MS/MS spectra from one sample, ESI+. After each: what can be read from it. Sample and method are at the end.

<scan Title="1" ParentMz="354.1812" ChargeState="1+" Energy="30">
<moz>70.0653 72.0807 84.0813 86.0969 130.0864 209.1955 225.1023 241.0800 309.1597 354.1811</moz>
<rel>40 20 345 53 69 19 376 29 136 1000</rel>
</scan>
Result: Losses from the precursor: CH3NO to 309.1597. Small ions: 130.0864 C6H12NO2+, 86.0969 C5H12N+, 84.0813 C5H10N+. Formula candidates: C20H24N3O3+ 0.87. If right, neutral C20H23N3O3, [M+H]+. tR 4.8 min.

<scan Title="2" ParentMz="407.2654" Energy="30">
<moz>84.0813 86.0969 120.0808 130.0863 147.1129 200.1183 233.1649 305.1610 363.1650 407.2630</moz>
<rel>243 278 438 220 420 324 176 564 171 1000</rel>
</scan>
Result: Formula candidates: C21H35N4O4+ 0.69. If right, neutral C21H34N4O4, [M+H]+. If C21H35N4O4+: peaks explained: 305.1610 C15H21N4O3+, 200.1183 C12H14N3+, 147.1129 C6H15N2O2+, 120.0808 C8H10N+. tR 4.8 min.

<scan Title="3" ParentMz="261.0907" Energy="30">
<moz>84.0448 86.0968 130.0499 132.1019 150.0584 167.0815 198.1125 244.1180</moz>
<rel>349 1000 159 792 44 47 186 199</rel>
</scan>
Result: Fragments: 198.1125 C10H16NO3+, 132.1019 C6H14NO2+, 86.0968 C5H12N+, 84.0448 C4H6NO+. Best ion formula, uncertain: C10H17N2O4S+. Class: Carboxylic acids and derivatives. Estimated probability 0.82. The spectrum may be mixed. tR 4.8 min.

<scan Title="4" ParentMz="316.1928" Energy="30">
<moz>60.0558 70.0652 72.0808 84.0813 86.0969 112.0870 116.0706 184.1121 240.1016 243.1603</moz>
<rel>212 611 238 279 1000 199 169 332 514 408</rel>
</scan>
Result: Small ions: 86.0969 C5H12N+, 84.0813 C5H10N+, 70.0652 C4H8N+. tR 4.8 min.

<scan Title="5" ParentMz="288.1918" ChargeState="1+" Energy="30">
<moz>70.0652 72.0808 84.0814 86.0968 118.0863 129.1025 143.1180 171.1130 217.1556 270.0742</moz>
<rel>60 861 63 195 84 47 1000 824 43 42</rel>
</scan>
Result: [M+H]+ of C13H25N3O4; a weak lead is Ala-Val-Val, CC(N)C(=O)NC(C(=O)NC(C(=O)O)C(C)C)C(C)C or something close to it. Class: Polypeptides. Estimated probability 0.69. tR 4.8 min.
Ranked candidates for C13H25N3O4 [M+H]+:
  Ala-Val-Val, CC(N)C(=O)NC(C(=O)NC(C(=O)O)C(C)C)C(C)C: 0.69
  not listed: 0.31

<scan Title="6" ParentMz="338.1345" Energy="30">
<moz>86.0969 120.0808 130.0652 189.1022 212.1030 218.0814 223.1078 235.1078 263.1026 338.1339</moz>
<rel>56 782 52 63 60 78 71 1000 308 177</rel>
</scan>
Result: Losses from the precursor: C2H5NO2 to 263.1026. [M+H]+ of C15H19N3O6; a weak lead is Asp-Phe-Gly, NC(CC(=O)O)C(=O)NC(Cc1ccccc1)C(=O)NCC(=O)O or something close to it. Estimated probability 0.51. tR 4.8 min.
Ranked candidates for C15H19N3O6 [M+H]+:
  Asp-Phe-Gly, NC(CC(=O)O)C(=O)NC(Cc1ccccc1)C(=O)NCC(=O)O: 0.10
  not listed: 0.90

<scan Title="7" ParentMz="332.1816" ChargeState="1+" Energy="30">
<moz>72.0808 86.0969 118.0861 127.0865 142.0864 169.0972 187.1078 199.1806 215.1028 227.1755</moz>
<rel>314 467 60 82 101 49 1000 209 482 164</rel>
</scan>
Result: Assigned ions: 215.1028 C9H15N2O4+, 187.1078 C8H15N2O3+. [M+H]+ of C14H25N3O6; a weak lead is Asp-Val-Val, CC(C)C(NC(=O)C(NC(=O)C(N)CC(=O)O)C(C)C)C(=O)O or something close to it. Class: Polypeptides. Estimated probability 0.63. tR 4.8 min.
Ranked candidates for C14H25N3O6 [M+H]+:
  Asp-Val-Val, CC(C)C(NC(=O)C(NC(=O)C(N)CC(=O)O)C(C)C)C(=O)O: 0.63
  not listed: 0.37

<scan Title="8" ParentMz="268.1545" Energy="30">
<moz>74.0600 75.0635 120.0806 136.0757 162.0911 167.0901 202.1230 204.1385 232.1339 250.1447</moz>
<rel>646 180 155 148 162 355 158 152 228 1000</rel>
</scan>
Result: Losses from the precursor: H2O to 250.1447, 2 H2O to 232.1339, CH2O2 + H2O to 204.1385. Fragment formulas: 250.1447 C14H20NO3+, 74.0600 C3H8NO+. C14H22NO4+; most likely C14H21NO4 as [M+H]+. No structure assigned. Estimated probability 0.75. tR 4.9 min.

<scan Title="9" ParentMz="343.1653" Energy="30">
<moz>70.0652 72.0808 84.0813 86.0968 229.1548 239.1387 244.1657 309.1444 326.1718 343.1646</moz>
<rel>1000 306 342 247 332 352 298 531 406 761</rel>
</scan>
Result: Best ion formula, uncertain: C19H23N2O4+. This spectrum alone may not be enough to confirm it. Estimated probability 0.77. tR 4.9 min.

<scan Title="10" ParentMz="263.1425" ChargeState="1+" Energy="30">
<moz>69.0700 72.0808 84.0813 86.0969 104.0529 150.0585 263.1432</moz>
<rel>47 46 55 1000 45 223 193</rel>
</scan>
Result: [M+H]+ of C11H22N2O3S; probably Leu-met, CSCCC(NC(=O)C(N)CC(C)C)C(=O)O or a near isomer. Class: Carboxylic acids and derivatives. Estimated probability 0.74. tR 4.9 min.
Ranked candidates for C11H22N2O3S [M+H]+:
  Leu-met, CSCCC(NC(=O)C(N)CC(C)C)C(=O)O: 0.12
  H-Ile-Met-OH, CCC(C)C(N)C(=O)NC(CCSC)C(=O)O: 0.10
  not listed: 0.78

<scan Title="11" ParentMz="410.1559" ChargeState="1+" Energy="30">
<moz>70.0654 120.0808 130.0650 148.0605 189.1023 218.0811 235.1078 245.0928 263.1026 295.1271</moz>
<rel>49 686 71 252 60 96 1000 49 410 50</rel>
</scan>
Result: Main product ions: 263.1026 C13H15N2O4+, 235.1078 C12H15N2O3+, 148.0605 C5H10NO4+, 120.0808 C8H10N+. [M+H]+ of C18H23N3O8; a weak lead is Asp-Phe-Glu, NC(CC(=O)O)C(=O)NC(Cc1ccccc1)C(=O)NC(CCC(=O)O)C(=O)O or something close to it. Estimated probability 0.61. tR 4.9 min.
Ranked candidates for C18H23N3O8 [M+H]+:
  Asp-Phe-Glu, NC(CC(=O)O)C(=O)NC(Cc1ccccc1)C(=O)NC(CCC(=O)O)C(=O)O: 0.61
  Phe-Asp-Glu, NC(Cc1ccccc1)C(=O)NC(CC(=O)O)C(=O)NC(CCC(=O)O)C(=O)O: 0.08
  not listed: 0.31

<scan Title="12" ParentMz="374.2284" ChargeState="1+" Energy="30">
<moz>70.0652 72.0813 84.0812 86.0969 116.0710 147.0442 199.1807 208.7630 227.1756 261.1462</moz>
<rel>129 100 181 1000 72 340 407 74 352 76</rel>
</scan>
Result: [M+H]+ of C17H31N3O6; a weak lead is Ile-Ile-Glu, CCC(C)C(N)C(=O)NC(C(=O)NC(CCC(=O)O)C(=O)O)C(C)CC or something close to it. Estimated probability 0.51. tR 5.0 min.
Ranked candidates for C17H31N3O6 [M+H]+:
  Ile-Ile-Glu, CCC(C)C(N)C(=O)NC(C(=O)NC(CCC(=O)O)C(=O)O)C(C)CC: 0.16
  Leu-Leu-Glu, CC(C)CC(N)C(=O)NC(CC(C)C)C(=O)NC(CCC(=O)O)C(=O)O: 0.10
  Ile-Leu-Glu, CCC(C)C(N)C(=O)NC(CC(C)C)C(=O)NC(CCC(=O)O)C(=O)O: 0.07
  Leu-Ile-Glu, CCC(C)C(NC(=O)C(N)CC(C)C)C(=O)NC(CCC(=O)O)C(=O)O: 0.05
  not listed: 0.62

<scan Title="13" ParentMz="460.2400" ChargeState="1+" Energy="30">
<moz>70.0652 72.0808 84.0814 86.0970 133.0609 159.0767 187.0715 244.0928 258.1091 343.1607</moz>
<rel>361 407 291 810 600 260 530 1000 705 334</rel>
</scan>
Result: Best ion formula, uncertain: C19H34N5O8+. This ion alone may not settle the call. Estimated probability 0.85. tR 5.0 min.

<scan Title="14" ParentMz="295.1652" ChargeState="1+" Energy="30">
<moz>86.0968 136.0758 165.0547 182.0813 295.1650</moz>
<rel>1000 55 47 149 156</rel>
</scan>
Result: [M+H]+ of C15H22N2O4; a weak lead is H-Leu-Tyr-OH, CC(C)CC(N)C(=O)NC(Cc1ccc(O)cc1)C(=O)O or something close to it. Class: Carboxylic acids and derivatives. Estimated probability 0.64. tR 5.0 min.
Ranked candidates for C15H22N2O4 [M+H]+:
  H-Leu-Tyr-OH, CC(C)CC(N)C(=O)NC(Cc1ccc(O)cc1)C(=O)O: 0.64
  Ile-Tyr, CCC(C)C(N)C(=O)NC(Cc1ccc(O)cc1)C(=O)O: 0.11
  not listed: 0.25

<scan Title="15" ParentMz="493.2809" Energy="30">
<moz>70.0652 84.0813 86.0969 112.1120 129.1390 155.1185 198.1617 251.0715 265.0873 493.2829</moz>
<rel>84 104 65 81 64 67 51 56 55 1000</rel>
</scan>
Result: Main product ions: 155.1185 C8H15N2O+, 129.1390 C7H17N2+, 112.1120 C7H14N+, 86.0969 C5H12N+, 84.0813 C5H10N+, 70.0652 C4H8N+. [M+H]+ of C28H36N4O4; a weak lead is O=C1CC2NCCCNCCCCN(CCCN1)C(=O)C1c3c(cccc32)OC1c1ccc(O)cc1 or something close to it. Estimated probability 0.51. tR 5.0 min.
Ranked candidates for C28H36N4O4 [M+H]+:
  O=C1C2c3cc(ccc3OC2c2ccc(O)cc2)C2CC(O)=NCCCN1CCCCNCCCN2: 0.30
  O=C1CC2NCCCNCCCCN(CCCN1)C(=O)C1c3c(cccc32)OC1c1ccc(O)cc1: 0.18
  O=C1CC2NCCCNCCCCN(CCCN1)C(=O)C=Cc1ccc(O)c(c1)Oc1ccc2cc1: 0.08
  not listed: 0.44

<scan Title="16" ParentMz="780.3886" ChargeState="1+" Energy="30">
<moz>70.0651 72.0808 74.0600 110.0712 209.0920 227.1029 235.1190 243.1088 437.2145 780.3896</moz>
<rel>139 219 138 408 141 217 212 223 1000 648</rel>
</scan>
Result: Assigned ions: 243.1088 C9H15N4O4+, 110.0712 C5H8N3+, 72.0808 C4H10N+. Best ion formula, uncertain: C34H54N9O12+. Estimated probability 0.69. tR 5.0 min.
Ranked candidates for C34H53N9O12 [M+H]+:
  CC(=O)NC(C(=O)NC(C(=O)NC(C(=O)N1CCCC1C(=O)N1CCCC1C(=O)NC(Cc1cnc[nH]1)C(=O)NC(CO)C(=O)O)C(C)C)C(C)O)C(C)O (in silico): 0.16
  not listed: 0.84

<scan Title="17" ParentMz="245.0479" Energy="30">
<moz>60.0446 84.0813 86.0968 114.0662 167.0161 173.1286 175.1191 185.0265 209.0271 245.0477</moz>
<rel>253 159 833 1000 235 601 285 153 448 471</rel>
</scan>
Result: Losses from the precursor: 2 H2O to 209.0271, C2H4O2 to 185.0265. tR 5.0 min.

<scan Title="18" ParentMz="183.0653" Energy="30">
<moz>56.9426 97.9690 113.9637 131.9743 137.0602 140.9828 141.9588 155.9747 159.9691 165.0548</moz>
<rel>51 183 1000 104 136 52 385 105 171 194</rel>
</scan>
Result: C9H11O4+; most likely C9H10O4 as [M+H]+. No structure assigned. Some main peaks are unassigned, so the spectrum may be mixed. The spectrum may be mixed. tR 5.0 min.

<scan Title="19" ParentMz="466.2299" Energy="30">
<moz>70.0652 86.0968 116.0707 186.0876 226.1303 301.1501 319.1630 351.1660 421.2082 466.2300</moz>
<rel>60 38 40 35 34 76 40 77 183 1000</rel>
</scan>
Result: Losses from the precursor: CH3NO to 421.2082. Small ions: 116.0707 C5H10NO2+, 86.0968 C5H12N+, 70.0652 C4H8N+. tR 5.0 min.

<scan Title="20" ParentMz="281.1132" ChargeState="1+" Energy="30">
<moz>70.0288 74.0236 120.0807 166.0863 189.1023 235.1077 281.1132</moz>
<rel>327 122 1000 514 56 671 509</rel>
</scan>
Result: Losses from the precursor: CH2O2 to 235.1077. [M+H]+ of C13H16N2O5; best candidate, uncertain: beta-aspartyl-phenylalanine, NC(CC(=O)NC(Cc1ccccc1)C(=O)O)C(=O)O. Estimated probability 0.62. tR 5.0 min.
Ranked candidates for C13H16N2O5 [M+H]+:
  beta-aspartyl-phenylalanine, NC(CC(=O)NC(Cc1ccccc1)C(=O)O)C(=O)O: 0.62
  Asp-Phe, NC(CC(=O)O)C(=O)NC(Cc1ccccc1)C(=O)O: 0.05
  not listed: 0.33

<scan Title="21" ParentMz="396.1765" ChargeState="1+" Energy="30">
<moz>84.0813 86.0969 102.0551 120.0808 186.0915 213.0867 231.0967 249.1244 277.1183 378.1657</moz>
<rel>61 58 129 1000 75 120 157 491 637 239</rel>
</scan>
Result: Losses from the precursor: H2O to 378.1657. Fragments: 378.1657 C18H24N3O6+, 277.1183 C14H17N2O4+, 249.1244 C13H17N2O3+, 120.0808 C8H10N+. [M+H]+ of C18H25N3O7; a weak lead is Phe-Glu-Thr, CC(O)C(NC(=O)C(CCC(=O)O)NC(=O)C(N)Cc1ccccc1)C(=O)O or something close to it. Estimated probability 0.52. tR 5.0 min.
Ranked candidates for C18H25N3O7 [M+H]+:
  Phe-Glu-Thr, CC(O)C(NC(=O)C(CCC(=O)O)NC(=O)C(N)Cc1ccccc1)C(=O)O: 0.40
  Glu-Phe-Thr, CC(O)C(NC(=O)C(Cc1ccccc1)NC(=O)C(N)CCC(=O)O)C(=O)O: 0.20
  not listed: 0.40

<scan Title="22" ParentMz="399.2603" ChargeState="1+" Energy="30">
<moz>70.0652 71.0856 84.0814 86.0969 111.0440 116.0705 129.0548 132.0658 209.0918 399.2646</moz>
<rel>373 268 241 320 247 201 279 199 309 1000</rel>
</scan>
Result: Formula candidates: C19H35N4O5+ 0.56. If right, neutral C19H34N4O5, [M+H]+. If C19H35N4O5+: fragment formulas: 209.0918 C10H13N2O3+, 86.0969 C5H12N+, 70.0652 C4H8N+. tR 5.0 min.

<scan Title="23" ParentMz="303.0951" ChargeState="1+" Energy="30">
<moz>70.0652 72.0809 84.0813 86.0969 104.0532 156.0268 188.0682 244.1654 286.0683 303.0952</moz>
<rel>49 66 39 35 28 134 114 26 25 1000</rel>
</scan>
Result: Losses from the precursor: NH3 to 286.0683. Assigned ions: 188.0682 C9H11NNaO2+, 156.0268 C4H7NNaO4+, 72.0809 C4H10N+. [M+Na]+ of C13H16N2O5; a weak lead is beta-aspartyl-phenylalanine, NC(CC(=O)NC(Cc1ccccc1)C(=O)O)C(=O)O or something close to it. Estimated probability 0.50. tR 5.1 min.
Ranked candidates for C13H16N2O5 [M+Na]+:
  beta-aspartyl-phenylalanine, NC(CC(=O)NC(Cc1ccccc1)C(=O)O)C(=O)O: 0.27
  Asp-Phe, NC(CC(=O)O)C(=O)NC(Cc1ccccc1)C(=O)O: 0.03
  not listed: 0.70

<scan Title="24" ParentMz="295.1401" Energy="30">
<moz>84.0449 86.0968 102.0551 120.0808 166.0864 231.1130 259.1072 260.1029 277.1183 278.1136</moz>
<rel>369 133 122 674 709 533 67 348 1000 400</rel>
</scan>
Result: Losses from the precursor: NH3 to 278.1136, H2O + NH3 to 260.1029. Best ion formula, uncertain: C13H19N4O4+. This ion alone may not settle the call. Estimated probability 0.89. The spectrum may be mixed. tR 5.1 min.

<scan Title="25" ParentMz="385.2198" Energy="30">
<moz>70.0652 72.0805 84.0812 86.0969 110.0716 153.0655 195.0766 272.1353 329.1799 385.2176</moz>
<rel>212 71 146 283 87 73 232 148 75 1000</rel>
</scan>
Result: Best ion formula, uncertain: C16H29N6O5+. Estimated probability 0.85. tR 5.1 min.

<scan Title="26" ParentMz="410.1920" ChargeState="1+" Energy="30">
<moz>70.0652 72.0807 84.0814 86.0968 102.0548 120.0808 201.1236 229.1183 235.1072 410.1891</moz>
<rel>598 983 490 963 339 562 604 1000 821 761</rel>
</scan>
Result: Small ions: 86.0968 C5H12N+, 72.0807 C4H10N+, 70.0652 C4H8N+. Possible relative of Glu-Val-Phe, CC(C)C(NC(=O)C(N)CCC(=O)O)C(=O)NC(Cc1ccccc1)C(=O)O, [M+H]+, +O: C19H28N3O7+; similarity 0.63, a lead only. The spectrum may be mixed. tR 5.1 min.

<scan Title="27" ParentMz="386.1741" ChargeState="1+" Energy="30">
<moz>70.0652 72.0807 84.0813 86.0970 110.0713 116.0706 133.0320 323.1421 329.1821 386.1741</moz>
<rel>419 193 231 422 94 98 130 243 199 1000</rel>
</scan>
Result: Small ions: 86.0970 C5H12N+, 84.0813 C5H10N+, 70.0652 C4H8N+. The spectrum may be mixed. tR 5.1 min.

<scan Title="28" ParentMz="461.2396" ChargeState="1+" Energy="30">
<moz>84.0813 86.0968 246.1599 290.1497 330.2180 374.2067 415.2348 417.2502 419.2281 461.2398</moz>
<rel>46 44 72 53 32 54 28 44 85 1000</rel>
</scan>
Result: Losses from the precursor: C2H2O to 419.2281, CO2 to 417.2502, CH2O2 to 415.2348. Assigned ions: 419.2281 C21H31N4O5+, 374.2067 C20H28N3O4+, 290.1497 C15H20N3O3+, 246.1599 C14H20N3O+, 86.0968 C5H12N+, 84.0813 C5H10N+. C23H33N4O6+; most likely C23H32N4O6 as [M+H]+. No structure assigned. Estimated probability 0.83. tR 5.1 min.

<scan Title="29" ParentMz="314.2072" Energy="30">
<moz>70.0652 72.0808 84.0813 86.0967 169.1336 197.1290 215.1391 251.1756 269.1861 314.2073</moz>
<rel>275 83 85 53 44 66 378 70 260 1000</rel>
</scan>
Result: Losses from the precursor: CH3NO to 269.1861. Peaks explained: 269.1861 C14H25N2O3+, 251.1756 C14H23N2O2+, 215.1391 C10H19N2O3+, 84.0813 C5H10N+, 72.0808 C4H10N+, 70.0652 C4H8N+. C15H28N3O4+; most likely C15H27N3O4 as [M+H]+. No structure assigned. Estimated probability 0.81. tR 5.1 min.

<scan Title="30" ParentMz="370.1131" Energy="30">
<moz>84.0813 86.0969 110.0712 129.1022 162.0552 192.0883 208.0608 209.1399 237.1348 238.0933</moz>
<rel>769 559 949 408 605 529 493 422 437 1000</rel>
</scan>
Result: Losses from the precursor: C6H10O5 to 208.0608. C16H20NO9+; most likely C16H19NO9 as [M+H]+. No structure assigned. This scan alone may not settle the call. Estimated probability 0.93. The spectrum may be mixed. tR 5.1 min.
Ranked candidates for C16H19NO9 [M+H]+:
  7-hydroxy-2-oxindole-3-acetic acid beta-glucoside, O=C(O)CC1C(=O)Nc2c(OC3OC(CO)C(O)C(O)C3O)cccc21: 0.19
  not listed: 0.81

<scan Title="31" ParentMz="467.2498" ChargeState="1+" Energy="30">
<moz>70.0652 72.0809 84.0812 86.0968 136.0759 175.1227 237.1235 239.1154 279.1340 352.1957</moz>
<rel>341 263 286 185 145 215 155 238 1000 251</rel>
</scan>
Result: Best ion formula, uncertain: C22H35N4O7+. This scan alone may not settle the call. Estimated probability 0.75. tR 5.1 min.

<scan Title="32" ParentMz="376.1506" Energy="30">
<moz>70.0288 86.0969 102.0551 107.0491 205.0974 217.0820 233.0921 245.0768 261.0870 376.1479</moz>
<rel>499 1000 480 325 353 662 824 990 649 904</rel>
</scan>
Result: Small ions: 102.0551 C4H8NO2+, 86.0969 C5H12N+, 70.0288 C3H4NO+. Formula candidates: C18H22N3O6+ 0.86. If right, neutral C18H21N3O6, [M+H]+. The spectrum may be mixed. tR 5.1 min.

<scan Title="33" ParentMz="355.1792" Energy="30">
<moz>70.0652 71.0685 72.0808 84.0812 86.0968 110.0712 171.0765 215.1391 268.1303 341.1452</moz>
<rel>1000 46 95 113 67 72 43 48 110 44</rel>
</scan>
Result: Small ions: 84.0812 C5H10N+, 72.0808 C4H10N+, 70.0652 C4H8N+. tR 5.1 min.

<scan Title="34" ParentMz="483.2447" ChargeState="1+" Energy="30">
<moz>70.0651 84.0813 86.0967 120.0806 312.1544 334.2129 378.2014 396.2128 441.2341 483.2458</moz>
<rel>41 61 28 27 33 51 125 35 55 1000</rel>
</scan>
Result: Losses from the precursor: C2H2O to 441.2341. C22H35N4O8+; most likely C22H34N4O8 as [M+H]+. No structure assigned. Class: Carboxylic acids and derivatives. Estimated probability 0.81. tR 5.1 min.

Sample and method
MS platform: Thermo Q Exactive Orbitrap
Run type: pooled QC
Sample: chromatography: Reversed phase; Thermo Hypersil GOLD aQ (100 x 2.1mm,1.9um); material: Feces
Title: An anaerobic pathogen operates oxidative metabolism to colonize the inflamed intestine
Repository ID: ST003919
